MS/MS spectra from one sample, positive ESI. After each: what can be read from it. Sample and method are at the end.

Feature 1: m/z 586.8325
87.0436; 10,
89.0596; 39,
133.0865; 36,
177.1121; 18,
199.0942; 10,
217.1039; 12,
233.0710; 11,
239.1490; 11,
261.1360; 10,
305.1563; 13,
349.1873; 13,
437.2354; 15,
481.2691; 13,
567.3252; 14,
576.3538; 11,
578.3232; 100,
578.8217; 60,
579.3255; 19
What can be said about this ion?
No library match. No formula scored well. Low-mass fragments fit 133.0865 C6H13O3+, 89.0596 C4H9O2+, 87.0436 C4H7O2+. Possible markers: 133.0865 (polyethylene glycol unit), 89.0596 (polyethylene glycol unit). Retention 3.2 min.

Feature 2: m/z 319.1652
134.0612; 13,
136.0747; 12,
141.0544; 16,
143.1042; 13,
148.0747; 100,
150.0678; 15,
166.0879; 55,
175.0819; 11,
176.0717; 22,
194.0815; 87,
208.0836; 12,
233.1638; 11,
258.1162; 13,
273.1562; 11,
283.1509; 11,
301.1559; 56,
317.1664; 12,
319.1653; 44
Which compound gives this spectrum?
C17H23N2O4+; most likely C17H22N2O4 as [M+H]+. No structure assigned. Retention 3.2 min.

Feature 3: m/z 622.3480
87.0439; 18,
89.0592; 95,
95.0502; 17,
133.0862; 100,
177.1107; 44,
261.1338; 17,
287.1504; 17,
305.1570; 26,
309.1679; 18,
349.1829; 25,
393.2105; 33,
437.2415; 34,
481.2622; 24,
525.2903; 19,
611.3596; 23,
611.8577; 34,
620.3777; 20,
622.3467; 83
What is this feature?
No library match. No formula scored well. Low-mass fragments fit 133.0862 C6H13O3+, 89.0592 C4H9O2+, 87.0439 C4H7O2+. Possible markers: 133.0862 (polyethylene glycol unit), 89.0592 (polyethylene glycol unit). Retention 3.2 min.

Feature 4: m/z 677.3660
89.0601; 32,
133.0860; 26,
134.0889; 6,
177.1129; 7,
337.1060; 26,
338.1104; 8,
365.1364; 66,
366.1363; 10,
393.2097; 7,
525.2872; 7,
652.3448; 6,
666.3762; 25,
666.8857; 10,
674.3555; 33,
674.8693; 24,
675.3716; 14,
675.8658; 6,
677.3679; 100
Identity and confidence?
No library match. No formula scored well. Low-mass fragments fit 133.0860 C6H13O3+, 89.0601 C4H9O2+. Possible markers: 133.0860 (polyethylene glycol unit), 89.0601 (polyethylene glycol unit). Retention 3.3 min.

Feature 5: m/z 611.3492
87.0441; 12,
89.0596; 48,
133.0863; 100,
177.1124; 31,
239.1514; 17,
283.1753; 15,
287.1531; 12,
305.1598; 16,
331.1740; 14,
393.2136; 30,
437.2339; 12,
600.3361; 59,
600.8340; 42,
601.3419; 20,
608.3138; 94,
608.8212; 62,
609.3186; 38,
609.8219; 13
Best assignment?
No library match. No formula scored well. Low-mass fragments fit 133.0863 C6H13O3+, 89.0596 C4H9O2+, 87.0441 C4H7O2+. Possible markers: 133.0863 (polyethylene glycol unit), 89.0596 (polyethylene glycol unit). Retention 3.2 min.

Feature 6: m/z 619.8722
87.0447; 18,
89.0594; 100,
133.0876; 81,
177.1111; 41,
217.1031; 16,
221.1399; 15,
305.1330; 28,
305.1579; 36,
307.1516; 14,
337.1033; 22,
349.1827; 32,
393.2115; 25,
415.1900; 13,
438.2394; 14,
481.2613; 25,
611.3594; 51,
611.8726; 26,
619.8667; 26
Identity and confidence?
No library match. No formula scored well. Low-mass fragments fit 89.0594 C4H9O2+, 87.0447 C4H7O2+. Possible markers: 89.0594 (polyethylene glycol unit). Retention 3.2 min.

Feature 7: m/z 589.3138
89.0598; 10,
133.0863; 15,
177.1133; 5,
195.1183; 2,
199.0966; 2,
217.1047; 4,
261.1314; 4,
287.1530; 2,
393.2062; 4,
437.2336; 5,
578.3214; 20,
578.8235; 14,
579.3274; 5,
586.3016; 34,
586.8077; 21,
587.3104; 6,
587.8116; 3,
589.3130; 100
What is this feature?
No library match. No formula scored well. Low-mass fragments fit 133.0863 C6H13O3+, 89.0598 C4H9O2+. Possible markers: 133.0863 (polyethylene glycol unit), 89.0598 (polyethylene glycol unit). Retention 3.2 min.

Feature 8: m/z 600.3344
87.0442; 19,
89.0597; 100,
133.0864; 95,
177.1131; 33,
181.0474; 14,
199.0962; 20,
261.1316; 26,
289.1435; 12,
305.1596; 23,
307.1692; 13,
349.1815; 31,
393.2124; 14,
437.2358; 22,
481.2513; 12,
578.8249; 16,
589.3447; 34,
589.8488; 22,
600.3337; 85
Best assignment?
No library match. No formula scored well. Low-mass fragments fit 133.0864 C6H13O3+, 89.0597 C4H9O2+, 87.0442 C4H7O2+. Possible markers: 133.0864 (polyethylene glycol unit), 89.0597 (polyethylene glycol unit). Retention 3.2 min.

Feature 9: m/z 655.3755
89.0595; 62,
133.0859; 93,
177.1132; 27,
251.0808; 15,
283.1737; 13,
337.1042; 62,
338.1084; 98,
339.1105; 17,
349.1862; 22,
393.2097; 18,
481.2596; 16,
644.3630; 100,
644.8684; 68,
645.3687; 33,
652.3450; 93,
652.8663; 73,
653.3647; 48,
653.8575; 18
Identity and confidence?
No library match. No formula scored well. Low-mass fragments fit 133.0859 C6H13O3+, 89.0595 C4H9O2+. Possible markers: 133.0859 (polyethylene glycol unit), 89.0595 (polyethylene glycol unit). Retention 3.3 min.

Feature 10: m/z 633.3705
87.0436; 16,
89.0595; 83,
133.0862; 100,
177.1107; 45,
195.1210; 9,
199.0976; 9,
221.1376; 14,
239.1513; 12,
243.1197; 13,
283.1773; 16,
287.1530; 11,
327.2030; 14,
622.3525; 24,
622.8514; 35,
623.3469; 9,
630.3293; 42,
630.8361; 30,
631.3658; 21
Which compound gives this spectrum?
Ion formula probably C28H57O15+. A better scan would help confirm this. Retention 3.3 min.

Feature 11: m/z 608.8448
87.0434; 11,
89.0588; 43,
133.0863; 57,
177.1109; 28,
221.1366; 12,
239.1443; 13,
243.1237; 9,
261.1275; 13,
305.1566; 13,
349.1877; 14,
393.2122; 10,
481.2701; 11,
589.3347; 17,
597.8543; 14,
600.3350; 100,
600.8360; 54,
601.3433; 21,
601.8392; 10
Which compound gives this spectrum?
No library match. No formula scored well. Low-mass fragments fit 133.0863 C6H13O3+. Possible markers: 133.0863 (polyethylene glycol unit). Retention 3.2 min.

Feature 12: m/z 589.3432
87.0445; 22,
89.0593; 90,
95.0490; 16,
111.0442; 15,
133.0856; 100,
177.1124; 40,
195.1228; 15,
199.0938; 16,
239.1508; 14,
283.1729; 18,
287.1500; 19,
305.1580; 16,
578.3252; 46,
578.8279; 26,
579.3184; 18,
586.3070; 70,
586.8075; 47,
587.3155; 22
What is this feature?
Ion formula probably C26H53O14+. A better scan would help confirm this. Retention 3.2 min.

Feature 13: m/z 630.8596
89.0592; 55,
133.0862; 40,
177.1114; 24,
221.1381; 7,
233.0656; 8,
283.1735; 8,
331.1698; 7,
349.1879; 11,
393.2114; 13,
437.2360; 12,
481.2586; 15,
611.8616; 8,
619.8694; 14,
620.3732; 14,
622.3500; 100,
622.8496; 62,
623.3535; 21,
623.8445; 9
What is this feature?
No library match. No formula scored well. Low-mass fragments fit 133.0862 C6H13O3+, 89.0592 C4H9O2+. Possible markers: 133.0862 (polyethylene glycol unit), 89.0592 (polyethylene glycol unit). Retention 3.2 min.

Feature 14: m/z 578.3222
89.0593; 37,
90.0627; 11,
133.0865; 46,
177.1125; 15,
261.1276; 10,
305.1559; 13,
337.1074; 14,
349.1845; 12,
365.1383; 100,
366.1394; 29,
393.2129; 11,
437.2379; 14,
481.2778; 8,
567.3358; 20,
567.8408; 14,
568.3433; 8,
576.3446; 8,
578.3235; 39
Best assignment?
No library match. No formula scored well. Low-mass fragments fit 133.0865 C6H13O3+, 89.0593 C4H9O2+. Possible markers: 133.0865 (polyethylene glycol unit), 89.0593 (polyethylene glycol unit). Retention 3.2 min.

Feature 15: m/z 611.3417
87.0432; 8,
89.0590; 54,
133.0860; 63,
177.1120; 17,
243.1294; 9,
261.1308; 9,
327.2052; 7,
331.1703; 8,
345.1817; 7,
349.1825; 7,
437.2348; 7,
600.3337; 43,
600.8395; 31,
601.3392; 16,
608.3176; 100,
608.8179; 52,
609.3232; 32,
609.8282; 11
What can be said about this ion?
Ion formula probably C33H47N4O7+. A better scan would help confirm this. Retention 3.2 min.

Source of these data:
Source: Homo sapiens
MS platform: maXis
Study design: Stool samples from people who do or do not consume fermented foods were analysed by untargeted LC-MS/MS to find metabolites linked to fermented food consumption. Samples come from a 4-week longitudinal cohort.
Material: feces
Title: Danone fermentation study
